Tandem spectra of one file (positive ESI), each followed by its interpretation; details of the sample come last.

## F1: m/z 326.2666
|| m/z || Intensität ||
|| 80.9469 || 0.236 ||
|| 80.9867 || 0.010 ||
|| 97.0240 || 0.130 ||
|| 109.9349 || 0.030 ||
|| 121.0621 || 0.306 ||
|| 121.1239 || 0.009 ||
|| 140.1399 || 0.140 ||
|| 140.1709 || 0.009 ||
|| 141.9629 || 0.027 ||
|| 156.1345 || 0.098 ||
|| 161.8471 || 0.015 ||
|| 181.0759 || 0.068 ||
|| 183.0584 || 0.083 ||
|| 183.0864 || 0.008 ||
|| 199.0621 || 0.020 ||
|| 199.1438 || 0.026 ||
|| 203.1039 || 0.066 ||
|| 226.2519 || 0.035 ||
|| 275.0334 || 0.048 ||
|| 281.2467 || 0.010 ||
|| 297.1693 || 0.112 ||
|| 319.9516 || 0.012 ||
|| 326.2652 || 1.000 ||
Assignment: Composition C17H37NNaO3+; not identified further. Another ion of the same compound would help confirm this. RT = 15.0 min

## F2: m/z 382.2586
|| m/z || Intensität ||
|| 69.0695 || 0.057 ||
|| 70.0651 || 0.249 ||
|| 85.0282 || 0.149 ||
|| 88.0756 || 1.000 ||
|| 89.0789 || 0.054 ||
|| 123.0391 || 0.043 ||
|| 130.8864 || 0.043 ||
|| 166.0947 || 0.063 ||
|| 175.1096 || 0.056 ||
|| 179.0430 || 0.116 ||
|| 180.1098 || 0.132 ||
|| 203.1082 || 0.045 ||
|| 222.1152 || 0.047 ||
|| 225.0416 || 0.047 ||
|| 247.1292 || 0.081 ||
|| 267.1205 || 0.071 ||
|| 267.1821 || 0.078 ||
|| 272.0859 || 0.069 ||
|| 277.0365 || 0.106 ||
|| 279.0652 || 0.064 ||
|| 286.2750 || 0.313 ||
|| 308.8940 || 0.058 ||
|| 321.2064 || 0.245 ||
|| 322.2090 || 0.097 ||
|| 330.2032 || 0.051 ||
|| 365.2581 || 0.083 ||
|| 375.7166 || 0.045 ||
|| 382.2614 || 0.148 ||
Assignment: Best ion formula, uncertain: C21H36NO5+. Confidence 0.81. RT = 15.2 min

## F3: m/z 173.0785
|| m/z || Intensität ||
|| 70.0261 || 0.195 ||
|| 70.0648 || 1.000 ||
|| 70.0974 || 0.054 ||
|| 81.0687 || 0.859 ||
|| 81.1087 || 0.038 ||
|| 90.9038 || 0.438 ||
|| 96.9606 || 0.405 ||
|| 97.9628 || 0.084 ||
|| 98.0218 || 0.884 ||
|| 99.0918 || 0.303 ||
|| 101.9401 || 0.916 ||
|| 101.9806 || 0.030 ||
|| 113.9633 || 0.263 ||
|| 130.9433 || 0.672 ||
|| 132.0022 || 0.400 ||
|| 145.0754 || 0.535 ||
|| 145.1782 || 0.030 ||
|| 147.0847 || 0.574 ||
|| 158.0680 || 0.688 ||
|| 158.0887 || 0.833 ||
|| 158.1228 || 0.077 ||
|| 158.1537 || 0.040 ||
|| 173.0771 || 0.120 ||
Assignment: No confident formula. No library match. RT = 14.3 min

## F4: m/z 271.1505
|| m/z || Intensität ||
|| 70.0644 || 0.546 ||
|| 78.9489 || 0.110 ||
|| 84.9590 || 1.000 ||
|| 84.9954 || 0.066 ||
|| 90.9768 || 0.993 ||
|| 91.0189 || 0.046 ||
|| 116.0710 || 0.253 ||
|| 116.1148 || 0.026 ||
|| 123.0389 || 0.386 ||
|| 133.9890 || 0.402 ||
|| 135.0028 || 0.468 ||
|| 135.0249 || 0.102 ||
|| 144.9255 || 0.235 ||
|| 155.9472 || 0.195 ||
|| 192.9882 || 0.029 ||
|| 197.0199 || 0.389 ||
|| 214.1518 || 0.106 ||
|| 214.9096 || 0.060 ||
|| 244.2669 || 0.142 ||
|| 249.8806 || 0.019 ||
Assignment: No confident formula. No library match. RT = 14.3 min

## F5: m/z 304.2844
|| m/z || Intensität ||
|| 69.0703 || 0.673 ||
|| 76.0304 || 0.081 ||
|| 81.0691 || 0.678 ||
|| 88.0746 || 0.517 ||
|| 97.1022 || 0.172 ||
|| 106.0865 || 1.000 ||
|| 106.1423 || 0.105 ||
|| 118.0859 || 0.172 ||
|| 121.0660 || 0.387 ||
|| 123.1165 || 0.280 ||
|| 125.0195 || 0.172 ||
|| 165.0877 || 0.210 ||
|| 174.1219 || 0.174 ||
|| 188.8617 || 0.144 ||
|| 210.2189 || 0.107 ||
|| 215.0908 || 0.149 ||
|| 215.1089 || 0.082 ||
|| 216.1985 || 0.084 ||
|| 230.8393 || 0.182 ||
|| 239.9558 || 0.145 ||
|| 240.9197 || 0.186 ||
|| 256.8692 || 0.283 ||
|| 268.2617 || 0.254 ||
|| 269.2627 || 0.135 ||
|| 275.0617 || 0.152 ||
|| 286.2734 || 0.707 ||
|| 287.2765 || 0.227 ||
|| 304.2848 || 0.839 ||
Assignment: Precursor loses H2O to 286.2734. Composition C17H38NO3+; not identified further. RT = 15.0 min

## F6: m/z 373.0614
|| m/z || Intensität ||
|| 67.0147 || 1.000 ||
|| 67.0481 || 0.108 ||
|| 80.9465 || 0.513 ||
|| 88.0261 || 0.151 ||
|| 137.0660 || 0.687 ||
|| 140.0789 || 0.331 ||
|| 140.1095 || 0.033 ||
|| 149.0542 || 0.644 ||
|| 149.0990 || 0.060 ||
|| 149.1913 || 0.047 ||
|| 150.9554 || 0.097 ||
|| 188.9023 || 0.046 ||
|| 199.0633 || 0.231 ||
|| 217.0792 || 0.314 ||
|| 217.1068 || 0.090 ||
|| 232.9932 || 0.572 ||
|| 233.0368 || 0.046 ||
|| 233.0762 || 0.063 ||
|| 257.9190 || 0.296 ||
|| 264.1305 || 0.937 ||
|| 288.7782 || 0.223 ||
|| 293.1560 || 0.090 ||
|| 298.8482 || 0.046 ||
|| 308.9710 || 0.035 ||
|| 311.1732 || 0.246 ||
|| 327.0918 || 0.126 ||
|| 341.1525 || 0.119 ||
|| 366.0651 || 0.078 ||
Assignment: Composition C16H18KN2O4S+; not identified further. Another ion of the same compound would help confirm this. Some main peaks are unassigned, so the spectrum may be mixed. RT = 14.3 min

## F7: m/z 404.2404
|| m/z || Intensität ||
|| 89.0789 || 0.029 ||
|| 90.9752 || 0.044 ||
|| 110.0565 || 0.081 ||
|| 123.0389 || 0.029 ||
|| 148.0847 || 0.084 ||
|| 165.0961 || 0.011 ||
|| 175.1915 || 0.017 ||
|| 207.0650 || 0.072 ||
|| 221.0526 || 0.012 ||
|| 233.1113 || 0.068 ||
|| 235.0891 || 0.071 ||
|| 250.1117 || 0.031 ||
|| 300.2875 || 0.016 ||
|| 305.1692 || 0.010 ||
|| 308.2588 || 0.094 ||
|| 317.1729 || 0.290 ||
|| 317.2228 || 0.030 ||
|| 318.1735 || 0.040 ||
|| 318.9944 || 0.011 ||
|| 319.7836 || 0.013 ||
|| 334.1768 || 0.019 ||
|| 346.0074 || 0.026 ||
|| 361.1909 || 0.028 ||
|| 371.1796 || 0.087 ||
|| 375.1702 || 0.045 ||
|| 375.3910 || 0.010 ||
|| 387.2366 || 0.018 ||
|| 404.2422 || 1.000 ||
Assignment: Best ion formula, uncertain: C21H35NNaO5+. Another ion of the same compound would help confirm this. RT = 15.2 min

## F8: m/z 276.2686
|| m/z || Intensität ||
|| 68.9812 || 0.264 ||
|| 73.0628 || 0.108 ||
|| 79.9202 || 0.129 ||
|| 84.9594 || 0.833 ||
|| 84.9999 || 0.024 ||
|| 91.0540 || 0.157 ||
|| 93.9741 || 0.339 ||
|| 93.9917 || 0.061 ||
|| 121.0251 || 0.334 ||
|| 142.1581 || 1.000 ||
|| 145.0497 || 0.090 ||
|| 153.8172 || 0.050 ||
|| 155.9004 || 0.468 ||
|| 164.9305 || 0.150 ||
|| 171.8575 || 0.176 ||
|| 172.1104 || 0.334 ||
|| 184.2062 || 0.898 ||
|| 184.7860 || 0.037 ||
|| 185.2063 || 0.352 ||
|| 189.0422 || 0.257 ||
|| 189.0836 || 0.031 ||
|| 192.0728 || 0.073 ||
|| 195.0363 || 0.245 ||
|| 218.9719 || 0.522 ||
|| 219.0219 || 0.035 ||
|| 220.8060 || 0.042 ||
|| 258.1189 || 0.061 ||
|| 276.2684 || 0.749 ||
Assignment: Best ion formula, uncertain: C19H34N+. Some main peaks are unassigned, so the spectrum may be mixed. RT = 14.8 min

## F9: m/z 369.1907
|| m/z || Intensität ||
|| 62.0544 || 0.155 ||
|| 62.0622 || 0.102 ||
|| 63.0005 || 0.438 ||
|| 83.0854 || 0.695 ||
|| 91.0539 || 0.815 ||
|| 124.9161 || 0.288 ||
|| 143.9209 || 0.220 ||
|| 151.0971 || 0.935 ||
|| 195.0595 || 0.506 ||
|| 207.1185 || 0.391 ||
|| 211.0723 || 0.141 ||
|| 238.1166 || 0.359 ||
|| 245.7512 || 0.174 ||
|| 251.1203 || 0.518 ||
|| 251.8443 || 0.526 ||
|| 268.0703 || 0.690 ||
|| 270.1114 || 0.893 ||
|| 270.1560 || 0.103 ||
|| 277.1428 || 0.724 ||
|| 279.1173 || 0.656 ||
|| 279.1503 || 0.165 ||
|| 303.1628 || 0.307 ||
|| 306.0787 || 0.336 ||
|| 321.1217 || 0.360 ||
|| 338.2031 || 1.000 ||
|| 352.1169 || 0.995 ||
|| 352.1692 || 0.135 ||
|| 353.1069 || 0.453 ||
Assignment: No confident formula. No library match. RT = 14.5 min

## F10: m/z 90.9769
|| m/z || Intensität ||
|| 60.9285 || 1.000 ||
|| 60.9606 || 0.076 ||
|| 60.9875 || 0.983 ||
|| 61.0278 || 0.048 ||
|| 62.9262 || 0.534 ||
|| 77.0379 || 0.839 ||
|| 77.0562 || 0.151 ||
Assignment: Likely inorganic or metal-containing ion. Confidence 0.65. RT = 14.8 min

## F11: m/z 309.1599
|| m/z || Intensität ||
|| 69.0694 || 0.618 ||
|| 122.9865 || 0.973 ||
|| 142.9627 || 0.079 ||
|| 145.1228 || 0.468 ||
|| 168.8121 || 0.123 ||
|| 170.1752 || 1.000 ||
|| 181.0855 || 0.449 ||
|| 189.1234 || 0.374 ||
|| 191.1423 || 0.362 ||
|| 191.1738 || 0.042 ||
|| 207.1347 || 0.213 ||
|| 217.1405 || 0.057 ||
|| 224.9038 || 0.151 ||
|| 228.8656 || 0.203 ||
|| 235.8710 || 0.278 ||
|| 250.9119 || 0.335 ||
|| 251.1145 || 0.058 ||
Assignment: No confident formula. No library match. RT = 14.7 min

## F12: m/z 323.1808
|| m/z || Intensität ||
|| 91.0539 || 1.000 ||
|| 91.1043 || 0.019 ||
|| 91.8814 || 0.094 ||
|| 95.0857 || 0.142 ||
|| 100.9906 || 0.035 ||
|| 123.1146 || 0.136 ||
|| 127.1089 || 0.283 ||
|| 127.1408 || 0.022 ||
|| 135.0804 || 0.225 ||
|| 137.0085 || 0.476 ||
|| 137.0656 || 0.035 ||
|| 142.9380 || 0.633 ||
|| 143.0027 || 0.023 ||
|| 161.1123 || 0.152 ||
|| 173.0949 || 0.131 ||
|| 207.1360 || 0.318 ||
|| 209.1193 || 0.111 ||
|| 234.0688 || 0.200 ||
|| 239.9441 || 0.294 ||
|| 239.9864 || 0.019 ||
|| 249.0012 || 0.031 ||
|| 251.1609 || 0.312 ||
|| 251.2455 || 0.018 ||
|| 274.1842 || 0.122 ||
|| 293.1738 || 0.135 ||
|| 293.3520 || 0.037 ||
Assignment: No confident formula. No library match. RT = 14.8 min

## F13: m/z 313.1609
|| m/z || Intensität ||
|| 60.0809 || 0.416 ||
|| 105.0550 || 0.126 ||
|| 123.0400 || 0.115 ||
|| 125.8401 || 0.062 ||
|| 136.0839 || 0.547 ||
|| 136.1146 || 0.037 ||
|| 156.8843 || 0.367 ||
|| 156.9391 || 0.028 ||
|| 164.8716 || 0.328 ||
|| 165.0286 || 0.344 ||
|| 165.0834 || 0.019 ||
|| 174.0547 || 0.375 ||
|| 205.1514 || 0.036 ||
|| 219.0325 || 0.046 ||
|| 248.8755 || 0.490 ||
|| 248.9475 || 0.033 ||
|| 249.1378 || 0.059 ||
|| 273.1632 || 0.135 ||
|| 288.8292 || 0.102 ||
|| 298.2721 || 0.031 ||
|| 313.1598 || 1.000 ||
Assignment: No confident formula. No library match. RT = 14.4 min

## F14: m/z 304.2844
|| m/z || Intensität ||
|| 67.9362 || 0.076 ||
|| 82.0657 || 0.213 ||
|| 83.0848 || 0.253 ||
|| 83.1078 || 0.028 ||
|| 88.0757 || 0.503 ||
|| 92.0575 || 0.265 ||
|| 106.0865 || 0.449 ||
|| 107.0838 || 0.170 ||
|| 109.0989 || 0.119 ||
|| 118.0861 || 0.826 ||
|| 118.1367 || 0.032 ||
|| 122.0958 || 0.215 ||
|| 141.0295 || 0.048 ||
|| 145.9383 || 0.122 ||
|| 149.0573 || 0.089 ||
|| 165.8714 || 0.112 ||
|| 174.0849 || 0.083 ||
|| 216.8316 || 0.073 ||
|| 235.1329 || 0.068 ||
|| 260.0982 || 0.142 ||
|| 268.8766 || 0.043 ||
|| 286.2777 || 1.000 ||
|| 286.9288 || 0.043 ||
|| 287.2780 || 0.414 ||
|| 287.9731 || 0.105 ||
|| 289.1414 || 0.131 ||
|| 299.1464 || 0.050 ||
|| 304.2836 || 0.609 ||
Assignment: Best ion formula, uncertain: C17H38NO3+. RT = 14.3 min

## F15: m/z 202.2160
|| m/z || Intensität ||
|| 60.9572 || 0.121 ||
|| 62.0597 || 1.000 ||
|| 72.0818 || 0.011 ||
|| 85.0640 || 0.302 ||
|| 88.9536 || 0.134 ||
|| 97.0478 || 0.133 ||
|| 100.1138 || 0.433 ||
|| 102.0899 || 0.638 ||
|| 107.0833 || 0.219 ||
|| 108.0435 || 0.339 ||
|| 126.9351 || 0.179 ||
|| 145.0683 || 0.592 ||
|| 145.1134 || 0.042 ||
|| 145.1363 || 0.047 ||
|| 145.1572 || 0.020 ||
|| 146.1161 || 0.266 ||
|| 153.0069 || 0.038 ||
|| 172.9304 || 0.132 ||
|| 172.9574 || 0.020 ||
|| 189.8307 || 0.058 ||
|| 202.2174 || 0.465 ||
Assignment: Best ion formula, uncertain: C12H28NO+. RT = 15.0 min

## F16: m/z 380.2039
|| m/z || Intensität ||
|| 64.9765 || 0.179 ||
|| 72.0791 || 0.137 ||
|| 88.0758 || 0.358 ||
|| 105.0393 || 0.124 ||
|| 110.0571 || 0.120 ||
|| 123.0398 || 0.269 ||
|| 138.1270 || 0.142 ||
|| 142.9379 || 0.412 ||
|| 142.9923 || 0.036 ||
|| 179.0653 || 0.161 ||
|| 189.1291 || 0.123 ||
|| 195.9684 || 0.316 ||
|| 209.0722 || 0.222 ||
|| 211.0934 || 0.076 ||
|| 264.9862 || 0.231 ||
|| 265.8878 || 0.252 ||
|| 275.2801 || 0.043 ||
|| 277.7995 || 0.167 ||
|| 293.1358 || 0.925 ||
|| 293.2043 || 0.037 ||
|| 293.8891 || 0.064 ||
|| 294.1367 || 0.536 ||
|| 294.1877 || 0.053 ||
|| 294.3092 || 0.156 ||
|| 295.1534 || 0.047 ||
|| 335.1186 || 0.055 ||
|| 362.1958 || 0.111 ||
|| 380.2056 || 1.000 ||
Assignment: No confident formula. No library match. RT = 15.1 min

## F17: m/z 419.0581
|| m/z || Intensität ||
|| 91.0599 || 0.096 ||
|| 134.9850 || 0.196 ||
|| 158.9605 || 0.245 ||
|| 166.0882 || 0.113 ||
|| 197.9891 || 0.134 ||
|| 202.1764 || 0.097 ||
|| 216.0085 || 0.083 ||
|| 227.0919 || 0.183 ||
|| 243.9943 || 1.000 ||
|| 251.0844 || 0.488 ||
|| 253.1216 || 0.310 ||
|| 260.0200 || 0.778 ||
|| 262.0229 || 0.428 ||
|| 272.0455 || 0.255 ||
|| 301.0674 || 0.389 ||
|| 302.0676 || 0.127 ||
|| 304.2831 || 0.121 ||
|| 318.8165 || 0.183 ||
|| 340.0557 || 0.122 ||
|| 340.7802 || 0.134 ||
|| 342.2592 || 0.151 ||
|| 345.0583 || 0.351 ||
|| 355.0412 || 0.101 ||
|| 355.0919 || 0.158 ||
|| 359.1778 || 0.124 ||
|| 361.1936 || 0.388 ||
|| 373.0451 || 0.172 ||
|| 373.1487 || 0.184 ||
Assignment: Precursor loses CH2O2 + H2O to 355.0412, C2H2O3 to 345.0583. No confident formula. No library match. RT = 14.2 min

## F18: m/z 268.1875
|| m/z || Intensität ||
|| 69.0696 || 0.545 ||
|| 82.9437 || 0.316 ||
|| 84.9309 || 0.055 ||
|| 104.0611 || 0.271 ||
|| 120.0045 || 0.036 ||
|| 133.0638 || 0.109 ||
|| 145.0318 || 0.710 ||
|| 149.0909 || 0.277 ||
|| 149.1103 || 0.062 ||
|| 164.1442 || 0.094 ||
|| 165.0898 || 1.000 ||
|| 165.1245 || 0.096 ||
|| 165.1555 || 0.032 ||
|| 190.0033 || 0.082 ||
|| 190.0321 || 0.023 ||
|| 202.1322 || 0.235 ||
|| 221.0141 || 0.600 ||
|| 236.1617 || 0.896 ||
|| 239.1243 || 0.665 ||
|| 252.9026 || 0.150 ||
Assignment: Precursor loses CH4O to 236.1617. No confident formula. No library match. RT = 14.8 min

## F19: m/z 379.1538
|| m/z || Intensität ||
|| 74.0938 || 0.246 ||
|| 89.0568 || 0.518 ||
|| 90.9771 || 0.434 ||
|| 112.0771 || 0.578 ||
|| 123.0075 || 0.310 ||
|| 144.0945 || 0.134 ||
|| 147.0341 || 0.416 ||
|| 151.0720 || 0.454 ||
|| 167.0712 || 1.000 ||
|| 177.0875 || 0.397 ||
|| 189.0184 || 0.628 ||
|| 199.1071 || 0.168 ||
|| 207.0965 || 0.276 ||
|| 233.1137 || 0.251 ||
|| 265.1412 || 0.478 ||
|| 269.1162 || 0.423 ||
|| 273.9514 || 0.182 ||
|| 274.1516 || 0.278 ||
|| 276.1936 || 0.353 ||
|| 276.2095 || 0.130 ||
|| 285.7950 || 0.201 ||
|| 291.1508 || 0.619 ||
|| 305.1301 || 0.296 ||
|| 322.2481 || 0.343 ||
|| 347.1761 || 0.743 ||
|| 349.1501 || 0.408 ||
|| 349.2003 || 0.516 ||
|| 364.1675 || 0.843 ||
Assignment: Best ion formula, uncertain: C23H23O5+. Some main peaks are unassigned, so the spectrum may be mixed. RT = 14.9 min

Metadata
Sample origin: Homo sapiens
Mass spectrometer: 6540 Q-TOF LC/MS
Run details: material: MAIT cells (CD161+ TCR Va7.2+), intracellular extract; treatment: IL-12/IL-18 cytokines; time: 16 h
Dataset: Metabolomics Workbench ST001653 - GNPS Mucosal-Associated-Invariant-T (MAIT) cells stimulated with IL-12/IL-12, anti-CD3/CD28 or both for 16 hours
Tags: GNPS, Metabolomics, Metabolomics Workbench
